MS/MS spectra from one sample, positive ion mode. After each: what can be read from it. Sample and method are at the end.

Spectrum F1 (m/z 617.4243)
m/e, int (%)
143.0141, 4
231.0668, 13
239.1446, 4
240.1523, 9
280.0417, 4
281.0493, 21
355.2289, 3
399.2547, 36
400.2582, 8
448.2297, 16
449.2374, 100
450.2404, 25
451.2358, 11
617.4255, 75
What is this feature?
Ion C32H66NaO5S2+, likely [M+Na]+ of C32H66O5S2; structure open. It comes off at 26.2 min.
Chance of each structure for C32H66O5S2 [M+Na]+: CCCCCCCCCCCCS(=O)CCOCCOCCOCCS(=O)CCCCCCCCCCCC (in silico) 0.16; not listed 0.84
Peaks: 399.2547 = C20H40NaO4S+; 449.2374 = C20H42NaO5S2+; 617.4255 = C32H66NaO5S2+ precursor

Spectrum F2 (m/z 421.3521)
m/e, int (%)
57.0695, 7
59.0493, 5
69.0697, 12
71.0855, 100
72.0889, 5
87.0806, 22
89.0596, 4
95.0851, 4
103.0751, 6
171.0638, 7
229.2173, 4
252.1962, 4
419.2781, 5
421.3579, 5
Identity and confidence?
Ion C23H49O6+, likely [M+H]+ of C23H48O6; structure open. A better scan would help confirm this. It comes off at 26.8 min.
Chance of each structure for C23H48O6 [M+H]+: 2-[2-[2-[2-(2-tridecoxyethoxy)ethoxy]ethoxy]ethoxy]ethanol, CCCCCCCCCCCCCOCCOCCOCCOCCOCCO 0.30; not listed 0.70
Peaks: 57.0695 = C4H9+; 59.0493 = C3H7O+; 69.0697 = C5H9+; 71.0855 = C5H11+; 87.0806 = C5H11O+; 103.0751 = C5H11O2+; 229.2173 = C14H29O2+; 421.3579 = C23H49O6+ precursor

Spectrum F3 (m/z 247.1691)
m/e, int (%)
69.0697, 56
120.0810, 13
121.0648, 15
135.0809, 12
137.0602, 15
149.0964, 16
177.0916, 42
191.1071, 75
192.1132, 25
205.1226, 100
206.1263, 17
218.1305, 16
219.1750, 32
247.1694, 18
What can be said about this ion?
Losses from the precursor: CO to 219.1750, C3H6 to 205.1226, C4H8 to 191.1071. Fragments with one fitting formula: 149.0964 C10H13O+, 135.0809 C9H11O+, 69.0697 C5H9+. It comes off at 26.7 min.

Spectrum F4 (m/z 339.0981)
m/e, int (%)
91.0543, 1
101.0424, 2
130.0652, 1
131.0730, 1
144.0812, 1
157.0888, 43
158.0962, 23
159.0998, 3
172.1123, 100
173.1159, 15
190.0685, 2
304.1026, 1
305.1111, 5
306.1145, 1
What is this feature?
Candidate ion formulas, none certain: C19H19N2S2+ (score 0.41, explains 83%). Fragments with one fitting formula: 158.0962 C11H12N+. It comes off at 26.7 min.

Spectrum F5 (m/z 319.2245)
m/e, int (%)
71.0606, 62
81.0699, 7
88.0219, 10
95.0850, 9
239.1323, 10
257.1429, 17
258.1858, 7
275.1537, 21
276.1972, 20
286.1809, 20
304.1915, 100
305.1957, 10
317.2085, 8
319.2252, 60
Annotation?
Fragments with one fitting formula: 95.0850 C7H11+, 81.0699 C6H9+, 71.0606 C3H7N2+. It comes off at 25.3 min.

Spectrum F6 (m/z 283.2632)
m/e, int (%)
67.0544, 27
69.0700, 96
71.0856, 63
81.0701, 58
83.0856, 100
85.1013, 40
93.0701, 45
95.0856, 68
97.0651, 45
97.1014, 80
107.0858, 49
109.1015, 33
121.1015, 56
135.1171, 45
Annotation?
Composition C18H35O2+; not identified further. Likely class: Fatty Acyls. It comes off at 26.0 min.
Peaks: 67.0544 = C5H7+; 69.0700 = C5H9+; 71.0856 = C5H11+; 81.0701 = C6H9+; 83.0856 = C6H11+; 85.1013 = C6H13+; 93.0701 = C7H9+; 95.0856 = C7H11+; 97.0651 = C6H9O+; 97.1014 = C7H13+; 107.0858 = C8H11+; 109.1015 = C8H13+; 121.1015 = C9H13+; 135.1171 = C10H15+

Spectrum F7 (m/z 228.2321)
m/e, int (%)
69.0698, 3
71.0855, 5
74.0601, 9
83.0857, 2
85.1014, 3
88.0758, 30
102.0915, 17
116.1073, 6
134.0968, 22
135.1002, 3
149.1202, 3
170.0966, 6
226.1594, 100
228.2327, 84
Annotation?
Tentative composition C14H30NO+. This spectrum alone may not be enough to confirm it. It comes off at 26.5 min.

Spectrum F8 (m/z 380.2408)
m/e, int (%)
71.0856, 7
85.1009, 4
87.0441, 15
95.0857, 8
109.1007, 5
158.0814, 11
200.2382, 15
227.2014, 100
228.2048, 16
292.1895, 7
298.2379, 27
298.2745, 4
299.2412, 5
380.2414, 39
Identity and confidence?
Fragments with one fitting formula: 158.0814 C7H12NO3+, 109.1007 C8H13+, 95.0857 C7H11+, 87.0441 C4H7O2+, 71.0856 C5H11+. It comes off at 26.3 min.

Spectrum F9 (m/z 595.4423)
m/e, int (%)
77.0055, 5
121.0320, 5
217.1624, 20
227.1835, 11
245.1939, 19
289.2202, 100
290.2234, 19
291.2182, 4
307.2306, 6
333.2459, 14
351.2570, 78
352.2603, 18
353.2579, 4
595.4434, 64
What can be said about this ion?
Ion C32H67O5S2+, likely [M+H]+ of C32H66O5S2; structure open. It comes off at 26.1 min.
Chance of each structure for C32H66O5S2 [M+H]+: CCCCCCCCCCCCS(=O)CCOCCOCCOCCS(=O)CCCCCCCCCCCC (in silico) 0.21; not listed 0.79
Peaks: 77.0055 = C2H5OS+; 121.0320 = C4H9O2S+; 217.1624 = C12H25OS+; 227.1835 = C14H27S+; 245.1939 = C14H29OS+; 289.2202 = C16H33O2S+; 307.2306 = C16H35O3S+; 333.2459 = C18H37O3S+; 351.2570 = C18H39O4S+; 595.4434 = C32H67O5S2+ precursor

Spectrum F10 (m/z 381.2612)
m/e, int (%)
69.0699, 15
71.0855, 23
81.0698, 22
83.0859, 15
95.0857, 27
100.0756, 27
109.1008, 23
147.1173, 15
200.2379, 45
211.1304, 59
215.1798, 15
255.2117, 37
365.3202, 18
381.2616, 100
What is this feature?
Tentative composition C20H38NaO5+. A better scan would help confirm this. It comes off at 26.8 min.
Peaks: 69.0699 = C5H9+; 71.0855 = C5H11+; 81.0698 = C6H9+; 83.0859 = C6H11+; 95.0857 = C7H11+; 109.1008 = C8H13+; 147.1173 = C11H15+; 211.1304 = C10H20NaO3+; 255.2117 = C19H27+; 381.2616 = C20H38NaO5+ precursor

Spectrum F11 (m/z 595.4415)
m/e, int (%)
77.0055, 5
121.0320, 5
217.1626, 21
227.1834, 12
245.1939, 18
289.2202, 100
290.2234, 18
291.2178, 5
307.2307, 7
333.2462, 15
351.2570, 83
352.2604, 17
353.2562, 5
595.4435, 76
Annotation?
Ion C32H67O5S2+, likely [M+H]+ of C32H66O5S2; structure open. It comes off at 26.6 min.
Chance of each structure for C32H66O5S2 [M+H]+: CCCCCCCCCCCCS(=O)CCOCCOCCOCCS(=O)CCCCCCCCCCCC (in silico) 0.21; not listed 0.79
Peaks: 77.0055 = C2H5OS+; 121.0320 = C4H9O2S+; 217.1626 = C12H25OS+; 227.1834 = C14H27S+; 245.1939 = C14H29OS+; 289.2202 = C16H33O2S+; 307.2307 = C16H35O3S+; 333.2462 = C18H37O3S+; 351.2570 = C18H39O4S+; 595.4435 = C32H67O5S2+ precursor

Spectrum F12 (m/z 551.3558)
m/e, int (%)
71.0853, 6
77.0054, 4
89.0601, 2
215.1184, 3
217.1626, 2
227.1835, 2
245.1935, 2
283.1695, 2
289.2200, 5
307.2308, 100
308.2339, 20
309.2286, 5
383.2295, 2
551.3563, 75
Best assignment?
Composition C29H52NaO8+; not identified further. Another ion of the same compound would help confirm this. It comes off at 25.7 min.

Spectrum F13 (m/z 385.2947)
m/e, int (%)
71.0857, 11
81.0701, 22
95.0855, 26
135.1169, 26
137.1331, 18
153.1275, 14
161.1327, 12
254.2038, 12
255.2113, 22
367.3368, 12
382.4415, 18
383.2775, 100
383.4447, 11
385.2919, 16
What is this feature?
Fragments with one fitting formula: 161.1327 C12H17+, 137.1331 C10H17+, 135.1169 C10H15+, 95.0855 C7H11+, 81.0701 C6H9+, 71.0857 C5H11+. It comes off at 26.4 min.

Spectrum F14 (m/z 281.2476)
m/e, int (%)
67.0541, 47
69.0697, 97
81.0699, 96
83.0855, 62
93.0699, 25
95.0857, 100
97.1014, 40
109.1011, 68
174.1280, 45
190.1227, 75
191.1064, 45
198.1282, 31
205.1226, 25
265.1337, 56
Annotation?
Tentatively the lipid FA 18:2 (C18H32O2, [M+H]+). It comes off at 26.6 min.
Peaks: 67.0541 = C5H7+; 69.0697 = C5H9+; 81.0699 = C6H9+; 83.0855 = C6H11+; 93.0699 = C7H9+; 95.0857 = C7H11+; 97.1014 = C7H13+; 109.1011 = C8H13+

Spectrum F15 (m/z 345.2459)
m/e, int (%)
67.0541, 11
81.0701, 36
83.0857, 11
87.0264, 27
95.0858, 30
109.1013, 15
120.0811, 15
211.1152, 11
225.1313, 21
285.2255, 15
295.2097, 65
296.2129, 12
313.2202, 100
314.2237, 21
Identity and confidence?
Candidate ion formulas, none certain: C19H37O3S+ (score 0.22, explains 77%). Losses from the precursor: CH4O to 313.2202, C2H4O2 to 285.2255. Fragments with one fitting formula: 120.0811 C8H10N+, 109.1013 C8H13+, 95.0858 C7H11+, 83.0857 C6H11+, 81.0701 C6H9+, 67.0541 C5H7+. Commonly read as 120.0811 (phenylalanine immonium), though other structures fit. It comes off at 25.3 min.

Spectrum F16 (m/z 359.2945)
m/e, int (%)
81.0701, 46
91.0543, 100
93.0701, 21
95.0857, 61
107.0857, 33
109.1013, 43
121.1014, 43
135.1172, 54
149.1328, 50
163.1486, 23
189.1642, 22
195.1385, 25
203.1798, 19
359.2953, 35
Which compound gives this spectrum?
[M+H-H2O]+ of C24H40O3; best candidate, uncertain: Lithocholic acid, CC(CCC(=O)O)C1CCC2C3CCC4CC(O)CCC4(C)C3CCC12C. It comes off at 26.1 min.
Chance of each structure for C24H40O3 [M+H-H2O]+: Lithocholic acid, CC(CCC(=O)O)C1CCC2C3CCC4CC(O)CCC4(C)C3CCC12C 0.59; CC(CCC(=O)O)C1CCC2C3CCC4CCCC(O)C4(C)C3CCC12C 0.04; 7alpha-Hydroxy-5beta-cholan-24-oic Acid, CC(CCC(=O)O)C1CCC2C3C(O)CC4CCCCC4(C)C3CCC12C 0.03; not listed 0.34
Peaks: 81.0701 = C6H9+; 91.0543 = C7H7+; 93.0701 = C7H9+; 95.0857 = C7H11+; 107.0857 = C8H11+; 109.1013 = C8H13+; 121.1014 = C9H13+; 135.1172 = C10H15+; 149.1328 = C11H17+; 163.1486 = C12H19+; 189.1642 = C14H21+; 195.1385 = C12H19O2+; 203.1798 = C15H23+; 359.2953 = C24H39O2+ precursor

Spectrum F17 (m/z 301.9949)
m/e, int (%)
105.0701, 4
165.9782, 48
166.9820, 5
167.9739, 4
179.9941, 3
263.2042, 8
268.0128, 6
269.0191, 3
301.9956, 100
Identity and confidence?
Likely inorganic or metal-containing ion. It comes off at 25.6 min.

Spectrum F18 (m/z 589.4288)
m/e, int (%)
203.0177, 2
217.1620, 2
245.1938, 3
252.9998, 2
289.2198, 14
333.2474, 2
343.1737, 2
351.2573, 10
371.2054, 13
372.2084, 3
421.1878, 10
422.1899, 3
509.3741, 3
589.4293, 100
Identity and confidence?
No annotation. It comes off at 27.1 min.

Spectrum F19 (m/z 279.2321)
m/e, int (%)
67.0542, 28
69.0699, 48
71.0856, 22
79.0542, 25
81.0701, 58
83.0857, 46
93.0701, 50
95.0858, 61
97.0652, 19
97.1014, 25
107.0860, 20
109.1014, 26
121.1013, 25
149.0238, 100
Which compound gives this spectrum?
Composition C18H31O2+; not identified further. Likely class: Fatty Acyls. It comes off at 25.8 min.
Peaks: 67.0542 = C5H7+; 69.0699 = C5H9+; 71.0856 = C5H11+; 79.0542 = C6H7+; 81.0701 = C6H9+; 83.0857 = C6H11+; 93.0701 = C7H9+; 95.0858 = C7H11+; 97.0652 = C6H9O+; 97.1014 = C7H13+; 107.0860 = C8H11+; 109.1014 = C8H13+; 121.1013 = C9H13+

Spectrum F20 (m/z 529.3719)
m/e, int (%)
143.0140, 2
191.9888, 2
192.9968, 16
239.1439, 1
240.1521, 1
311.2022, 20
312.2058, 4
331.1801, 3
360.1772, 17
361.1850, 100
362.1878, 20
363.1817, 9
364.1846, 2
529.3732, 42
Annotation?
Ion C28H58NaO3S2+, likely [M+Na]+ of C28H58O3S2; structure open. It comes off at 25.2 min.
Chance of each structure for C28H58O3S2 [M+Na]+: CCCCCCCCCCCCS(=O)CCOCCS(=O)CCCCCCCCCCCC (in silico) 0.21; not listed 0.79
Peaks: 192.9968 = C4H10NaO3S2+; 311.2022 = C16H32NaO2S+; 361.1850 = C16H34NaO3S2+; 529.3732 = C28H58NaO3S2+ precursor

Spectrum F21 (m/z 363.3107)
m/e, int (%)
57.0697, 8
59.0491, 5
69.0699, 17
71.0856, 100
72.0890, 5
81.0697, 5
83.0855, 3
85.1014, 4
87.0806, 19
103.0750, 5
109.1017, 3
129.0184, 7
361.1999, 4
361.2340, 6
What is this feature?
Candidate ion formulas, none certain: C20H43O5+ (score 0.73, explains 76%). If right, neutral C20H42O5, [M+H]+. Assuming C20H43O5+: peaks explained: 103.0750 C5H11O2+, 87.0806 C5H11O+, 81.0697 C6H9+, 71.0856 C5H11+, 69.0699 C5H9+, 59.0491 C3H7O+, 57.0697 C4H9+. It comes off at 25.4 min.

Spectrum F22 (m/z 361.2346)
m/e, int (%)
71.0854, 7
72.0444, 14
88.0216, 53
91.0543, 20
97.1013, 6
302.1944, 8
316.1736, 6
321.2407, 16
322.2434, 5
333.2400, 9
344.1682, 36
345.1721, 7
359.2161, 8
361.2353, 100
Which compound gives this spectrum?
Losses from the precursor: CO to 333.2400. Fragments with one fitting formula: 97.1013 C7H13+, 91.0543 C7H7+, 72.0444 C3H6NO+, 71.0854 C5H11+. Commonly read as 91.0543 (benzyl or tropylium), though other structures fit. It comes off at 27.0 min.

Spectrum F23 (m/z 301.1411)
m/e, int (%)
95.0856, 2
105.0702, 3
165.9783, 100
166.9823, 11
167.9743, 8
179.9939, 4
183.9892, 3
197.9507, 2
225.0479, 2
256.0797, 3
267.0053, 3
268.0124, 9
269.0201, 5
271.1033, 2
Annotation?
Tentative composition C16H22NaO4+. A better scan would help confirm this. It comes off at 25.6 min.

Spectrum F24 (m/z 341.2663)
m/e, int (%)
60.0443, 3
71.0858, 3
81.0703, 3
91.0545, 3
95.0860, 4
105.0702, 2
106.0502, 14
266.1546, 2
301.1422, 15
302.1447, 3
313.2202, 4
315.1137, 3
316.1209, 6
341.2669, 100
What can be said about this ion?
Fragments with one fitting formula: 106.0502 C3H8NO3+, 105.0702 C8H9+, 95.0860 C7H11+, 91.0545 C7H7+, 81.0703 C6H9+, 71.0858 C5H11+, 60.0443 C2H6NO+. Commonly read as 91.0545 (benzyl or tropylium), though other structures fit. It comes off at 25.7 min.

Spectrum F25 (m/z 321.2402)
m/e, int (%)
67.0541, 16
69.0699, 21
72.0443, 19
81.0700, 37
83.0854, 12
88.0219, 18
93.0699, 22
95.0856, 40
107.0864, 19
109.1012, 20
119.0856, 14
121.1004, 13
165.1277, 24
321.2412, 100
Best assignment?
Fragments with one fitting formula: 119.0856 C9H11+, 109.1012 C8H13+, 107.0864 C8H11+, 95.0856 C7H11+, 93.0699 C7H9+, 83.0854 C6H11+, 81.0700 C6H9+, 72.0443 C3H6NO+, 69.0699 C5H9+, 67.0541 C5H7+. It comes off at 27.0 min.

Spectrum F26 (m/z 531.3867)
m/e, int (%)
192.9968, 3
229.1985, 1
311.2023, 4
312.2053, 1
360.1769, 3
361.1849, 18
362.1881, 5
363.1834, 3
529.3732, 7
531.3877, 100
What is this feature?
Candidate ion formulas, none certain: C33H55O3S+ (score 0.19, explains 64%). It comes off at 25.9 min.

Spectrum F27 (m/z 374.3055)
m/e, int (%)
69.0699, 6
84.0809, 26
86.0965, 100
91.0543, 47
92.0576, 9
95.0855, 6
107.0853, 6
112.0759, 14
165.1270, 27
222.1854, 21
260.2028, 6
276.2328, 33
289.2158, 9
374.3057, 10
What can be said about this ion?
Tentative composition C24H40NO2+. It comes off at 26.5 min.
Peaks: 69.0699 = C5H9+; 84.0809 = C5H10N+; 86.0965 = C5H12N+; 91.0543 = C7H7+; 95.0855 = C7H11+; 107.0853 = C8H11+; 112.0759 = C6H10NO+; 165.1270 = C11H17O+; 222.1854 = C14H24NO+; 276.2328 = C18H30NO+ (C6H10O lost); 289.2158 = C19H29O2+ (C5H11N lost); 374.3057 = C24H40NO2+ precursor

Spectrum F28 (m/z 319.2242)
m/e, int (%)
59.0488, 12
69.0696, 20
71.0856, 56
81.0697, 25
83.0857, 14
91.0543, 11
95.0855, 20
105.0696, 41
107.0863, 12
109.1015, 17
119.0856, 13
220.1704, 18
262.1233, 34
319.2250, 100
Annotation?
Fragments with one fitting formula: 119.0856 C9H11+, 109.1015 C8H13+, 107.0863 C8H11+, 105.0696 C8H9+, 95.0855 C7H11+, 91.0543 C7H7+, 83.0857 C6H11+, 81.0697 C6H9+, 71.0856 C5H11+, 69.0696 C5H9+, 59.0488 C3H7O+. Commonly read as 91.0543 (benzyl or tropylium), though other structures fit. It comes off at 25.7 min.

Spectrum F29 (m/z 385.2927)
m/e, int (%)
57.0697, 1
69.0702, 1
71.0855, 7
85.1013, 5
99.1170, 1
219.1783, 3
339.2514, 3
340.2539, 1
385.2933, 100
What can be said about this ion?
Likely siloxane background ion. A better scan would help confirm this. It comes off at 25.3 min.

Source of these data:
Mass spectrometer: maXis
Preparation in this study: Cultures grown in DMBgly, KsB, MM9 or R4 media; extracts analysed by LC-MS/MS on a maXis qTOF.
Sample: run type: medium control; medium: KsB
Project: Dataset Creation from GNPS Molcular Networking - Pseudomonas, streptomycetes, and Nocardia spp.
